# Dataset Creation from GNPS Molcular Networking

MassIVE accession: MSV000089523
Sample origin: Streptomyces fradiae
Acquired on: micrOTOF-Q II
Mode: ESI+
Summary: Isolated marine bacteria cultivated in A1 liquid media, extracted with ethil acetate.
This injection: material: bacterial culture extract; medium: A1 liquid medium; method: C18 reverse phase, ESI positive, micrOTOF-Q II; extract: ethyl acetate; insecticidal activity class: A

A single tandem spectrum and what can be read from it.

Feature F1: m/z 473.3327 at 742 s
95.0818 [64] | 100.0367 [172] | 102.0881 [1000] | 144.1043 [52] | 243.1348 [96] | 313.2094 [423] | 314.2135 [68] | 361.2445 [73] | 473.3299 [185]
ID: Tentative formulas, best first: C23H45N4O6+, score 0.13.
